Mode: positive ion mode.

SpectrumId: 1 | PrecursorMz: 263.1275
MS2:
105.033, 12 <C7H5O+> | 117.053, 11 | 133.068, 8 | 149.061, 9 | 163.059, 10
174.070, 14 | 191.035, 7 <C10H7O4+> | 196.954, 12 | 213.033, 12 | 222.161, 12
227.071, 8 | 228.076, 7 | 229.085, 100 <C14H13O3+> | 230.084, 15 | 245.115, 19 <C15H17O3+>
247.093, 22 | 260.092, 9 | 263.129, 50 <C15H19O4+ precursor>
//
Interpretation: Ion formula probably C15H19O4+. RT 189 s.

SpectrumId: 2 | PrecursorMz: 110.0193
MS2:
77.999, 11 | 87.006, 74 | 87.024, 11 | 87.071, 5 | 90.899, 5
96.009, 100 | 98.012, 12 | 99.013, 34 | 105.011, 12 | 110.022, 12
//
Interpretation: Likely magnesium adduct ion: MgC2H7O2Na+. RT 136 s.

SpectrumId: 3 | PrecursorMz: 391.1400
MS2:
139.039, 14 <C7H7O3+> | 147.039, 11 | 161.102, 10 | 175.036, 8 | 207.024, 10
207.066, 7 <C11H11O4+> | 224.012, 7 | 228.118, 7 | 229.084, 100 <C14H13O3+> | 261.150, 9 <C16H21O3+>
279.153, 11 | 329.173, 8 | 336.872, 11 | 346.098, 7 | 347.189, 9
374.936, 9 | 377.195, 8 | 389.098, 11
//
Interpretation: Ion formula probably C20H23O8+. This scan alone may not settle the call. RT 145 s.

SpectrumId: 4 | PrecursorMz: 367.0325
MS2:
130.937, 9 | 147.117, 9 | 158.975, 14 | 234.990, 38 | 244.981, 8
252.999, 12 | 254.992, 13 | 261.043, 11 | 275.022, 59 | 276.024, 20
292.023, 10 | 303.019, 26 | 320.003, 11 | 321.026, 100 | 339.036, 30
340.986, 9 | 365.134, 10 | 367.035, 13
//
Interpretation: Mass differences fit CO to 339.036, CH2O2 to 321.026, C5H8O4 to 234.990. By mass alone: 147.117 C11H15+. Formula: undetermined. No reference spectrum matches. RT 36 s.

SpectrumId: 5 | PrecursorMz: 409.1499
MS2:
152.063, 7 | 167.088, 8 | 168.065, 10 | 170.070, 7 | 171.084, 9
189.063, 8 | 201.091, 17 <C13H13O2+> | 214.063, 8 | 229.084, 100 <C14H13O3+> | 230.087, 15
245.083, 12 | 247.098, 62 <C14H15O4+> | 248.105, 7 | 250.933, 7 | 310.162, 8
359.048, 9 | 391.186, 7 | 393.163, 9
//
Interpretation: C20H25O9+; most likely C20H24O9 as [M+H]+. No structure assigned. RT 144 s.

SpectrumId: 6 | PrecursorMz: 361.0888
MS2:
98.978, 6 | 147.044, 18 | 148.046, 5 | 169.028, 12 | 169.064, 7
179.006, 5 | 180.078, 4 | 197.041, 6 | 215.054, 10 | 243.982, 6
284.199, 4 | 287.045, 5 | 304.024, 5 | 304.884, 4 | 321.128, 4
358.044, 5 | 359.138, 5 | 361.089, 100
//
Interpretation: C16H18NaO8+; most likely C16H18O8 as [M+Na]+. No structure assigned. RT 90 s.

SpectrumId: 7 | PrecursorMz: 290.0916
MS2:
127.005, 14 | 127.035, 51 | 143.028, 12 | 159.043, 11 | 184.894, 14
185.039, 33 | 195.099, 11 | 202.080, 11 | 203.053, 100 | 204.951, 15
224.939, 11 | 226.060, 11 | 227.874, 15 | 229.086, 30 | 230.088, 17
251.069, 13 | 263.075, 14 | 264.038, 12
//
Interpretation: Ion formula probably C10H18NaO8+. What was isolated is the M+1 isotope of that ion. RT 38 s.

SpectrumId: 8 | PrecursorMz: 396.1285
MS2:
173.053, 4 | 175.064, 15 | 178.115, 4 | 179.096, 5 | 189.079, 10
205.943, 7 | 216.072, 7 <C5H14NO8+> | 234.077, 100 <C12H12NO4+> | 235.049, 6 | 235.075, 13 <C16H11O2+>
251.019, 4 <C11H7O7+> | 282.073, 5 | 320.891, 6 | 330.185, 5 | 336.899, 5
377.051, 7 | 378.322, 5 | 396.134, 40
//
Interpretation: C18H22NO9+; most likely C18H21NO9 as [M+H]+. No structure assigned. This scan alone may not settle the call. RT 72 s.

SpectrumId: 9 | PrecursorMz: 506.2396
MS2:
109.066, 11 <C7H9O+> | 161.060, 41 <C10H9O2+> | 162.064, 11 | 187.075, 10 <C12H11O2+> | 191.074, 15
301.154, 10 | 317.181, 11 | 367.193, 14 | 375.185, 38 | 376.185, 16
393.183, 14 | 409.209, 18 | 425.193, 62 <C25H29O6+> | 426.201, 18 | 427.208, 19 <C25H31O6+>
471.198, 100 <C26H31O8+> | 472.206, 28 | 489.232, 10
//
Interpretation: Ion formula probably C26H36NO9+. This scan alone may not settle the call. RT 155 s.

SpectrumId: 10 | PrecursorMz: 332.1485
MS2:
105.035, 8 | 106.040, 13 | 149.017, 7 | 149.037, 20 | 149.059, 100 <C9H9O2+ (*CCOC(=O)c1ccccc1)>
149.128, 10 | 150.065, 9 | 151.036, 7 | 169.049, 22 <C8H9O4+> | 190.897, 7
198.963, 6 | 241.114, 8 | 258.920, 6 | 266.101, 10 <C13H16NO5+> | 267.003, 9
289.129, 11 | 293.858, 8 | 321.012, 7
//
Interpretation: [M+NH4]+ of C18H18O5, probably Diethylene glycol dibenzoate, O=C(OCCOCCOC(=O)c1ccccc1)c1ccccc1. This scan alone may not settle the call. RT 110 s.
Structure candidates for C18H18O5 [M+NH4]+, most likely first: 73% Diethylene glycol dibenzoate, O=C(OCCOCCOC(=O)c1ccccc1)c1ccccc1 | 27% other

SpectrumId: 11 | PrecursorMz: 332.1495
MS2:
148.951, 27 | 149.031, 8 | 149.059, 100 <C9H9O2+> | 150.064, 22 | 165.047, 7
167.067, 8 | 180.979, 7 | 185.053, 8 | 192.994, 9 | 207.080, 7 <C15H11O+>
217.101, 9 <C17H13+> | 240.914, 6 | 255.127, 7 | 279.000, 8 | 292.897, 11
313.156, 7 | 329.134, 8 | 330.116, 10
//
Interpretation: Ion formula probably C18H22NO5+. RT 152 s.

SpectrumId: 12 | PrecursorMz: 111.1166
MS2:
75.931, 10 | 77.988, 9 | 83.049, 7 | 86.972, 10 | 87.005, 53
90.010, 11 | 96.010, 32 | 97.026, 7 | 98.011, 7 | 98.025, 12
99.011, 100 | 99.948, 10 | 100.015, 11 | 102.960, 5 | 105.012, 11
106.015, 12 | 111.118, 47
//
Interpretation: Ion formula probably C8H15+. This scan alone may not settle the call. Much of the strong signal is not assigned to this ion. RT 109 s.

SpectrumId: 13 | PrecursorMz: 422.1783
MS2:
134.059, 36 <C8H8NO+> | 137.016, 13 | 149.014, 16 | 164.982, 13 | 186.045, 12
188.073, 31 | 200.076, 18 <C5H14NO7+> | 242.116, 54 <C15H16NO2+> | 244.112, 15 <C18H14N+> | 260.092, 32 <C14H14NO4+>
260.128, 61 <C15H18NO3+> | 261.140, 21 | 311.142, 12 | 322.088, 13 | 337.997, 12
379.863, 16 | 403.088, 14 | 422.178, 100 <C21H28NO8+ precursor>
//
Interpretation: C21H28NO8+; most likely C21H27NO8 as [M+H]+. No structure assigned. Class: Quinolines and derivatives. This scan alone may not settle the call. RT 132 s.
Structure candidates for C21H27NO8 [M+H]+, most likely first: 11% COc1c2c(nc3ccccc13)OC(C)(C)C(OC1OC(CO)C(O)C(O)C1O)C2 (in silico) | 89% other

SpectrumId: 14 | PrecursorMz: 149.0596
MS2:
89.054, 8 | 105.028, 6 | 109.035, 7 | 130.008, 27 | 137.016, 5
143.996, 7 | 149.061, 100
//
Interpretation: Ion formula probably C9H9O2+. This scan alone may not settle the call. RT 135 s.

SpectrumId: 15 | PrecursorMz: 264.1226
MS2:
132.049, 8 | 159.044, 26 <C10H7O2+> | 162.134, 11 | 175.035, 8 | 187.034, 12
195.056, 7 | 196.964, 9 | 200.923, 7 | 201.068, 7 | 207.013, 8
219.018, 7 | 220.137, 16 | 220.933, 9 | 222.049, 9 | 224.110, 10
229.086, 100 <C14H13O3+> | 230.086, 15 | 246.172, 7
//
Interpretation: C14H18NO4+; most likely C14H14O4 as [M+NH4]+. No structure assigned. This scan alone may not settle the call. RT 178 s.

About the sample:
Species: Citrus sinensis
Instrument: maXis 4G
Preparation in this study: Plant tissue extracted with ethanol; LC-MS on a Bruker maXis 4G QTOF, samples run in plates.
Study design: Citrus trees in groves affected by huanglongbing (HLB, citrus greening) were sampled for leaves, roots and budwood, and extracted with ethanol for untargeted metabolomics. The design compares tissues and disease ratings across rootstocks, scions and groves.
Hlb disease rating: 4
Health: Sick
Material: Roots
Strain: Ruby Red
Genotype: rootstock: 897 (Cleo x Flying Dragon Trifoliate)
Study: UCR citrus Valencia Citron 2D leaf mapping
